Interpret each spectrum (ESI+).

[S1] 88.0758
70.0655:1.000 (C4H8N+ loss of H2O);88.0759:0.619 (precursor);71.0495:0.110 (C4H7O+ loss of NH3);53.0392:0.059 (C4H5+ loss of H2O + NH3);56.9653:0.045;60.0451:0.023
What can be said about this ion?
Ion C4H10NO+, likely [M+H]+ of C4H9NO; structure open. This scan alone may not settle the call. (p = 0.89). RT = 110 s.
Structure candidates for C4H9NO [M+H]+, most likely first: 12% 3-iminobutan-2-ol, CC(=N)C(C)O | 7% 4-iminobutan-2-ol, CC(O)CC=N | 5% 4-iminobutan-1-ol, N=CCCCO | 76% something else

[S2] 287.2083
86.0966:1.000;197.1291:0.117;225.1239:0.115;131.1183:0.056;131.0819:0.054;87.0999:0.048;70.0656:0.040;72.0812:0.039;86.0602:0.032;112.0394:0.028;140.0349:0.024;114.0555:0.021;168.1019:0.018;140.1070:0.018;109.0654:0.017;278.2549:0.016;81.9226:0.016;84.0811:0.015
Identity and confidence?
Small ions: 131.1183 C6H15N2O+, 131.0819 C5H11N2O2+, 86.0966 C5H12N+. Commonly read as 86.0966 (leucine or isoleucine immonium), though other structures fit. Tentative formulas, best first: C13H27N4O3+ (score 0.27, explains 79%). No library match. RT = 115 s

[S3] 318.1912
86.0966:1.000 (C5H12N+);205.1185:0.352;72.0811:0.219 (C4H10N+);70.0655:0.190 (C4H8N+);201.1238:0.165;173.1290:0.143;97.1008:0.110 (C7H13+);97.0647:0.103 (C6H9O+);159.1141:0.086;111.9341:0.083;118.0860:0.079 (C5H12NO2+);84.0812:0.071 (C5H10N+);132.1022:0.071 (C6H14NO2+ loss of C9H14O4);129.1021:0.065;74.0970:0.061 (C4H12N+);77.0499:0.053
What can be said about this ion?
Tentative composition C15H28NO6+. This ion alone may not settle the call. (p = 0.54). RT = 128 s

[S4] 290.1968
169.0862:1.000;127.0759:0.402 (C7H11O2+ loss of C7H17NO3);111.0443:0.184 (C6H7O2+ loss of C8H21NO3);167.1068:0.178;227.1278:0.176 (C12H19O4+ loss of C2H9NO);101.0600:0.172 (C5H9O2+ loss of C9H19NO3);109.0653:0.152 (C7H9O+ loss of C7H19NO4);70.0656:0.134;139.1123:0.099 (C9H15O+ loss of C5H13NO4);123.0801:0.099 (C8H11O+ loss of C6H17NO4);237.1109:0.083;121.1013:0.083 (C9H13+ loss of C5H15NO5);157.1219:0.076 (C9H17O2+ loss of C5H11NO3);185.1186:0.076 (C10H17O3+ loss of C4H11NO2);127.0844:0.063;222.2424:0.056;175.0793:0.053;52.9981:0.049
Annotation?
Tentative composition C14H28NO5+. (p = 0.55). RT = 113 s

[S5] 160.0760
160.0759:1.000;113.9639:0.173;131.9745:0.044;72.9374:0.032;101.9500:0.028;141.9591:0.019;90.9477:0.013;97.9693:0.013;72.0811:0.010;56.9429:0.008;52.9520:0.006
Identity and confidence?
Tentative composition C10H10NO+. This scan alone may not settle the call. RT = 116 s

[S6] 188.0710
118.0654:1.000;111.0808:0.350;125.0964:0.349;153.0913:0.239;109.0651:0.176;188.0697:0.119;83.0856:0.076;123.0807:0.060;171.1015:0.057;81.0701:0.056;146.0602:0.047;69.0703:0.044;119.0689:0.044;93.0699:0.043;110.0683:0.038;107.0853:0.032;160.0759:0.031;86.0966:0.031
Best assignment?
Ion formula C11H10NO2+; adduct and structure open. RT = 108 s

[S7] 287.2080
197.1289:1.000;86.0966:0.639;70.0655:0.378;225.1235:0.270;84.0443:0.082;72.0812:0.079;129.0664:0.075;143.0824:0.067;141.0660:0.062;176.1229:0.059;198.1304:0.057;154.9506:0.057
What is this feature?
Tentative formulas, best first: C13H27N4O3+ (score 0.77, explains 70%). Top candidate: [M+H]+ of C13H26N4O3. Under C13H27N4O3+: fragment formulas: 197.1289 C10H17N2O2+, 143.0824 C6H11N2O2+, 141.0660 C6H9N2O2+, 129.0664 C5H9N2O2+, 86.0966 C5H12N+, 84.0443 C4H6NO+, 72.0812 C4H10N+, 70.0655 C4H8N+. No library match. RT = 87 s

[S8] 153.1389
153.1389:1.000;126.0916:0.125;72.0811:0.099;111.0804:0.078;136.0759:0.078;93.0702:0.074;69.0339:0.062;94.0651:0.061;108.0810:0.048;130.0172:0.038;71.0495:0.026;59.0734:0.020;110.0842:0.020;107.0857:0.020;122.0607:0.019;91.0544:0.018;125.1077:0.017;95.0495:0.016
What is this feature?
Ion formula C9H17N2+; adduct and structure open. RT = 120 s

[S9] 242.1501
86.0966:1.000 (C5H12N+ loss of C6H8N2O3);197.1291:0.635 (C10H17N2O2+ loss of CH3NO);84.0447:0.247 (C4H6NO+ loss of C7H14N2O2);129.0661:0.116 (C5H9N2O2+ loss of C6H11NO);141.0662:0.093 (C6H9N2O2+ loss of C5H11NO);198.1326:0.038;129.1024:0.037;225.1241:0.036;70.0654:0.034;225.1027:0.031;131.1182:0.030;72.0812:0.029;113.0715:0.029;97.0649:0.024;140.1080:0.022;84.0812:0.022;114.0552:0.019;123.0804:0.017
Annotation?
Tentatively CC(C)CC1NC(=O)C(CCC(N)=O)NC1=O or a related isomer (C11H19N3O3, [M+H]+). Likely class: Carboxylic acids and derivatives. (p = 0.50). RT = 114 s.
Structure candidates for C11H19N3O3 [M+H]+, most likely first: 50% CC(C)CC1NC(=O)C(CCC(N)=O)NC1=O | 14% CC(C)CC(NC(=O)C1CCC(=O)N1)C(N)=O | 36% something else

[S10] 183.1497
86.0966:1.000 (C5H12N+ loss of C5H7NO);113.9640:0.947;123.0808:0.344 (C8H11O+ loss of C2H8N2);70.0655:0.259 (C4H8N+ loss of C6H11NO);141.9591:0.249;183.1499:0.157 (precursor);138.0919:0.154 (C8H12NO+ loss of C2H7N);72.0811:0.138 (C4H10N+ loss of C6H9NO);131.9747:0.128;84.0445:0.125 (C4H6NO+ loss of C6H13N);101.9502:0.123;95.0857:0.123 (C7H11+ loss of C3H8N2O);159.9695:0.084;72.9375:0.079;166.0863:0.076;165.0911:0.048;97.9691:0.045;119.0862:0.041 (C9H11+ loss of CH8N2O)
Best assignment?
Tentative composition C10H19N2O+. (p = 0.87). RT = 122 s

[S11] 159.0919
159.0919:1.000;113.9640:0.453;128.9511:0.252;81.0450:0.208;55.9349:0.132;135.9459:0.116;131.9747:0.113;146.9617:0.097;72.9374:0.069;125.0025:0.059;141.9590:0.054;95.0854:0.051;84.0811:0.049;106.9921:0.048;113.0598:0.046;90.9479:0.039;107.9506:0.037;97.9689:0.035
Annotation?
Ion C10H11N2+, likely [M+H]+ of C10H10N2; structure open. RT = 99 s

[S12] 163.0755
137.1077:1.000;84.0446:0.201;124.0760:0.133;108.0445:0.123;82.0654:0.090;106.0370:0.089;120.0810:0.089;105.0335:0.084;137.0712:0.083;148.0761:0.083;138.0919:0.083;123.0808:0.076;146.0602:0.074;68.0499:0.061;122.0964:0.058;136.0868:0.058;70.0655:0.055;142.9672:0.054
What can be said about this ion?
Tentative composition C10H11O2+. This scan alone may not settle the call. Much of the strong signal is not assigned to this ion. RT = 81 s

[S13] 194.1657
194.1658:1.000 (precursor);126.1155:0.448;127.1191:0.082;70.0655:0.021 (C4H8N+ loss of C7H12N2);111.0920:0.019 (C6H11N2+ loss of C5H9N);89.0598:0.018;177.1026:0.018;125.1076:0.016;136.0759:0.014;163.1230:0.014;178.0865:0.013;98.0603:0.013;167.1180:0.013;150.0917:0.013;84.0809:0.010;110.0606:0.008;123.0917:0.008;177.1393:0.007
Identity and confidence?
Tentative composition C11H20N3+. This spectrum alone may not be enough to confirm it. (p = 0.71). RT = 83 s

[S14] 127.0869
84.9599:1.000;127.0868:0.632 (precursor);72.0812:0.609 (C4H10N+ loss of C2HNO);70.0655:0.594 (C4H8N+ loss of C2H3NO);85.0650:0.508 (C5H9O+ loss of CH2N2);68.0499:0.402 (C4H6N+ loss of C2H5NO);95.0604:0.209 (C5H7N2+ loss of CH4O);81.0700:0.157;84.0810:0.147 (C5H10N+ loss of HNCO);55.0548:0.142 (C4H7+ loss of C2H4N2O);55.0185:0.096 (C3H3O+ loss of C3H8N2);109.0646:0.093;85.9632:0.086;98.0964:0.085;84.0443:0.073 (C4H6NO+ loss of C2H5N);102.9700:0.071;58.0294:0.071 (C2H4NO+ loss of C4H7N);100.0246:0.060
Best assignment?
Ion formula C6H11N2O+; adduct and structure open. (p = 0.96). RT = 111 s

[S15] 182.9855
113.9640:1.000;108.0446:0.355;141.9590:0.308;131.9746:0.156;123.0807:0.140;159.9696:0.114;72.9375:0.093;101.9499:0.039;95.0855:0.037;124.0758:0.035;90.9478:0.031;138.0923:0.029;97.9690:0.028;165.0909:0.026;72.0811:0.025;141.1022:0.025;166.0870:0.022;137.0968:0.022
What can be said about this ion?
Probably not a sample metabolite as such: iron adduct ion, FeC5H7N2O2+. (p = 0.87). RT = 91 s

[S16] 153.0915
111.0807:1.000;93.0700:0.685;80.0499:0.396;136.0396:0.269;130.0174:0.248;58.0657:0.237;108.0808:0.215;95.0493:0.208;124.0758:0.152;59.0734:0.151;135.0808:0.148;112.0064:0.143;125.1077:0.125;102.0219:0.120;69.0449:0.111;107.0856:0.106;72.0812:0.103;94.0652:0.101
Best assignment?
Ion formula C9H13O2+; adduct and structure open. RT = 123 s

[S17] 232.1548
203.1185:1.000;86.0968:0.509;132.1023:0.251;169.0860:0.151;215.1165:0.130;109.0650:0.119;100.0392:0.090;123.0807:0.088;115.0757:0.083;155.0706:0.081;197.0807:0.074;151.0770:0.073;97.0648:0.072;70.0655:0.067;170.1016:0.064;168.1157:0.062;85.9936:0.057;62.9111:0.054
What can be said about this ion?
Ion formula C11H22NO4+; adduct and structure open. RT = 125 s

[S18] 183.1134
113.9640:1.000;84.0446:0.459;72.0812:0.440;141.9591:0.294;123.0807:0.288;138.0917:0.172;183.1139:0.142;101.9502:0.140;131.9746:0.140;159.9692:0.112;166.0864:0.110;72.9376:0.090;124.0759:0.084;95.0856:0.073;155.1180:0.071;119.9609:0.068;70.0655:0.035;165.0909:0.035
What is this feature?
Tentative composition C9H15N2O2+. This scan alone may not settle the call. RT = 118 s

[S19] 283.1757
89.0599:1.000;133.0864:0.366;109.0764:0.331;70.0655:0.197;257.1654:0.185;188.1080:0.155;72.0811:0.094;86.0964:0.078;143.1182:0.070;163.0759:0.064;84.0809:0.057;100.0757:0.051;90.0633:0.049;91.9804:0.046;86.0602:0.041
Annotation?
Small ions: 143.1182 C7H15N2O+, 133.0864 C6H13O3+, 109.0764 C6H9N2+, 100.0757 C5H10NO+, 89.0599 C4H9O2+, 86.0964 C5H12N+, 84.0809 C5H10N+, 72.0811 C4H10N+, 70.0655 C4H8N+. Commonly read as 133.0864 (polyethylene glycol unit), 89.0599 (polyethylene glycol unit), 70.0655 (proline immonium), though other structures fit. No formula scored well. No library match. RT = 113 s

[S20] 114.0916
114.0917:1.000 (precursor);72.9375:0.162;69.0703:0.107 (C5H9+ loss of CH3NO);83.0493:0.105 (C5H7O+ loss of CH5N);96.0808:0.057 (C6H10N+ loss of H2O);72.0811:0.057 (C4H10N+ loss of C2H2O);97.0649:0.055 (C6H9O+ loss of NH3);86.0602:0.037 (C4H8NO+ loss of C2H4);58.0293:0.035 (C2H4NO+ loss of C4H8);55.0547:0.034 (C4H7+ loss of C2H5NO);71.0859:0.033 (C5H11+ loss of HNCO);70.0655:0.032 (C4H8N+ loss of C2H4O);90.9480:0.028;57.0340:0.021 (C3H5O+ loss of C3H7N);68.0498:0.017 (C4H6N+ loss of C2H6O);69.0449:0.017;67.0545:0.016 (C5H7+ loss of CH5NO);112.1530:0.014
Identity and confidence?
Ion formula C6H12NO+; adduct and structure open. (p = 1.00). RT = 84 s

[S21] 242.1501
197.1290:1.000 (C10H17N2O2+ loss of CH3NO);86.0966:0.910 (C5H12N+ loss of C6H8N2O3);84.0446:0.311 (C4H6NO+ loss of C7H14N2O2);129.0663:0.139 (C5H9N2O2+ loss of C6H11NO);141.0662:0.121 (C6H9N2O2+ loss of C5H11NO);70.0655:0.094 (C4H8N+ loss of C7H12N2O3);225.1241:0.059 (C11H17N2O3+ loss of NH3);198.1331:0.056;72.0812:0.052 (C4H10N+ loss of C7H10N2O3);87.1002:0.034;113.0711:0.033;131.1185:0.025;84.0809:0.025;196.9308:0.024;140.1075:0.023;129.1027:0.023;86.0602:0.022;126.0563:0.021
Annotation?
Tentatively CC(C)CC1NC(=O)C(CCC(N)=O)NC1=O or a related isomer (C11H19N3O3, [M+H]+). Likely class: Carboxylic acids and derivatives. (p = 0.51). RT = 86 s.
Structure candidates for C11H19N3O3 [M+H]+, most likely first: 51% CC(C)CC1NC(=O)C(CCC(N)=O)NC1=O | 14% CC(C)CC(NC(=O)C1CCC(=O)N1)C(N)=O | 35% something else

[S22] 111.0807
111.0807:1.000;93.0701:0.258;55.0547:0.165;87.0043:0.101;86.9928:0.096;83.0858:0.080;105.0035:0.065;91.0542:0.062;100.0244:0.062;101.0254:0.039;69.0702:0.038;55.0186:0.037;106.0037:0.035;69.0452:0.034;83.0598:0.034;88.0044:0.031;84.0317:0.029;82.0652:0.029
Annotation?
Ion formula C7H11O+; adduct and structure open. RT = 127 s

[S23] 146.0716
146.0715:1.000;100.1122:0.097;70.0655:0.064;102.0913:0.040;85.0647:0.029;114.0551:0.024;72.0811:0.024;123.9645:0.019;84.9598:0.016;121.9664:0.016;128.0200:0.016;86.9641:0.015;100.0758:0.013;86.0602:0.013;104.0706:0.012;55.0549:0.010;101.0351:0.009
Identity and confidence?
Small ions: 85.0647 C5H9O+, 72.0811 C4H10N+, 70.0655 C4H8N+. Commonly read as 70.0655 (proline immonium), though other structures fit. No formula scored well. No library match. RT = 82 s

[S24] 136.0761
91.0544:1.000 (C7H7+ loss of CH3NO);136.0762:0.312 (precursor);92.0577:0.173
What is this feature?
Tentative composition C8H10NO+. (p = 0.89). RT = 108 s

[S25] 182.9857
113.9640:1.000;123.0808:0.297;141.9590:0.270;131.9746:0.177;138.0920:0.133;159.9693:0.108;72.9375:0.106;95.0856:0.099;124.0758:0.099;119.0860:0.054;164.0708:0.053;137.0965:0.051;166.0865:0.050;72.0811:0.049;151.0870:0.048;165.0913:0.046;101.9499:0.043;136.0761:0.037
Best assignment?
Probably not a sample metabolite as such: iron adduct ion, FeC5H7N2O2+. (p = 0.70). RT = 117 s

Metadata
Organism or sample type: Homo sapiens
Acquired on: Q Exactive
Material: tooth crown (enamel and dentin)
Method: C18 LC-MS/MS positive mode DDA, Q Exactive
Treatment: hydrogen peroxide bleaching
Data set: phase 3 300 human teeth samples
Tags: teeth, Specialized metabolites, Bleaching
